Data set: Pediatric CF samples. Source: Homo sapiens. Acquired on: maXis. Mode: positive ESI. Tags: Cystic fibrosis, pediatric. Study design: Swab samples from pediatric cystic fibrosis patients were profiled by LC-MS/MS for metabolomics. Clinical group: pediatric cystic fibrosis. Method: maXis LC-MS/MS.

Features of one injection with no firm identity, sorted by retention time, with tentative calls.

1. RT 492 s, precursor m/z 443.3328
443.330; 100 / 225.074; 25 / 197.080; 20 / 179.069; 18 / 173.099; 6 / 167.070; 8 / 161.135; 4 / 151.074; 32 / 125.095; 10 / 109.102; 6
Fragments with one fitting formula: 109.102 C8H13+. Formula candidates: C23H48NaO6+ (68% of fragment height).

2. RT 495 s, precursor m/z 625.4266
429.369; 18 / 412.367; 32 = C29H48O+• / 411.360; 100 = C29H47O+ / 396.369; 21 / 395.364; 69 = C29H47+ / 393.354; 24 / 337.103; 36 / 325.197; 66 / 163.075; 19 = C10H11O2+ / 133.086; 18
Best ion formula, uncertain: C35H61O9+. A better scan would help confirm this. (p = 0.86)

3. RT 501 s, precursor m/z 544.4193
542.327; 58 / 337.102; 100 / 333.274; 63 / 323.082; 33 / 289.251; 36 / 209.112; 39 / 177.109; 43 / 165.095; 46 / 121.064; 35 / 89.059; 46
Best ion formula, uncertain: C30H58NO7+. Some main peaks are unassigned, so the spectrum may be mixed.

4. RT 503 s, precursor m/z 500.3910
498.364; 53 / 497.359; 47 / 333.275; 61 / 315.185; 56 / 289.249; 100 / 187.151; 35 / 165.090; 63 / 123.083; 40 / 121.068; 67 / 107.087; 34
Best ion formula, uncertain: C28H54NO6+. A better scan would help confirm this. Some main peaks are unassigned, so the spectrum may be mixed.

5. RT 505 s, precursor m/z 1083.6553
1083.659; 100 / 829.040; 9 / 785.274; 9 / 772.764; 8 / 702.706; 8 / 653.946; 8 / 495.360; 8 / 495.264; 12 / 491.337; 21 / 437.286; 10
Best ion formula, uncertain: C56H95N2O18+.

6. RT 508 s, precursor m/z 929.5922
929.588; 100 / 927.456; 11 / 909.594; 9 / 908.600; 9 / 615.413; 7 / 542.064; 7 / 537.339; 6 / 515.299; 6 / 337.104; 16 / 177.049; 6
Unassigned.

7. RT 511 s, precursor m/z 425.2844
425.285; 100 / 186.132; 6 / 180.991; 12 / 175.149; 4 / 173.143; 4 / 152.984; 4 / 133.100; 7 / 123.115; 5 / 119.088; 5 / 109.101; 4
Best ion formula, uncertain: C22H42NaO6+. A better scan would help confirm this.

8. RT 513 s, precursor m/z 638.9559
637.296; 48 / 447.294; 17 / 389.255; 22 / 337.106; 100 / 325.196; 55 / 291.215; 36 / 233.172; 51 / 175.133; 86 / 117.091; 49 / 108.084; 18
Fragments with one fitting formula: 117.091 C6H13O2+.

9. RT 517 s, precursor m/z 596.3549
449.192; 7 / 319.056; 16 = C12H16O8P+ / 263.998; 8 / 262.994; 100 = C8H8O8P+ / 244.983; 18 = C8H6O7P+ / 237.051; 9 = C8H14O6P+ / 234.999; 25 = C7H8O7P+ / 219.003; 8 / 198.999; 8 = C4H8O7P+ / 180.989; 44 = C4H6O6P+
Best ion formula, uncertain: C28H55NO10P+. (p = 0.64)

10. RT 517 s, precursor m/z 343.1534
279.102; 6 = C18H15O3+ (C2H8O2 lost) / 233.095; 7 = C17H13O+ (C3H10O4 lost) / 215.006; 8 / 168.090; 7 / 164.921; 9 / 163.074; 12 / 159.114; 6 / 158.066; 9 / 105.033; 100 = C7H5O+ / 95.086; 10 = C7H11+
[M+H]+ of C20H22O5; best candidate, uncertain: Di(propylene glycol) dibenzoate, CC(COCC(C)OC(=O)c1ccccc1)OC(=O)c1ccccc1. (p = 0.51).
Ranked candidates for C20H22O5 [M+H]+: Di(propylene glycol) dibenzoate, CC(COCC(C)OC(=O)c1ccccc1)OC(=O)c1ccccc1, p=51% | 2-(2-benzoyloxypropoxy)propyl benzoate, CC(COC(=O)c1ccccc1)OCC(C)OC(=O)c1ccccc1, p=13% | 3-(2-benzoyloxypropoxy)propyl benzoate, CC(COCCCOC(=O)c1ccccc1)OC(=O)c1ccccc1, p=9% | none of these, p=27%

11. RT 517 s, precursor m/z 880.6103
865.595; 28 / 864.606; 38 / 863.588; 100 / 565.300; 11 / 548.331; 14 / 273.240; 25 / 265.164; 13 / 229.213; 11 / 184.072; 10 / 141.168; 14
No annotation.

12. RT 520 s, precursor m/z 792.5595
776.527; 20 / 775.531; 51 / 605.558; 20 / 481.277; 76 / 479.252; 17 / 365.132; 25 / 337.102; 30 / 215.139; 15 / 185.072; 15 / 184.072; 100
Precursor loses NH3 to 775.531.

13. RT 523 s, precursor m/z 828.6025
828.610; 13 = C42H86NO14+ precursor / 589.308; 7 / 465.358; 5 / 441.355; 8 = C26H49O5+ / 310.279; 26 / 309.277; 100 = C20H37O2+ / 184.075; 10 = C12H10NO+ / 177.108; 7 / 164.922; 6 / 133.086; 16 = C6H13O3+
Tentatively CCCCCCCCC=CCCCCCCCC(=O)OCCOCCOCCOCCOCCOCCOCCOCCOCCOCCOCCOCCO or a related isomer (C42H82O14, [M+NH4]+). A better scan would help confirm this. (p = 0.52).
Ranked candidates for C42H82O14 [M+NH4]+: CCCCCCCCC=CCCCCCCCC(=O)OCCOCCOCCOCCOCCOCCOCCOCCOCCOCCOCCOCCO, p=52% | CCCCCCCCC=CCCCCCCCC(=O)C(O)COCCOCCOCCOCCOCCOCCOCCOCCOCCOCCOCCO, p=4% | none of these, p=44%

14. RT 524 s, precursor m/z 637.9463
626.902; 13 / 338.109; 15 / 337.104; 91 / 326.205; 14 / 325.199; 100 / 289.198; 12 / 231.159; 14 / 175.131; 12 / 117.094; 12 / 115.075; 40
Not annotated.

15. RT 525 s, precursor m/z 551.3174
551.317; 100 = C28H48NaO9+ precursor / 549.301; 3 / 495.255; 7 = C24H40NaO9+ (C4H8 lost) / 478.250; 4 / 477.244; 10 = C24H38NaO8+ (C4H10O lost) / 453.276; 2 / 451.263; 8 / 450.252; 4 / 449.248; 17 = C23H38NaO7+ (C5H10O2 lost) / 421.181; 3 = C20H30NaO8+ (C8H18O lost)
Likely formula C28H48O9 ([M+Na]+, ion C28H48NaO9+). Another ion of the same compound would help confirm this. (p = 0.82)
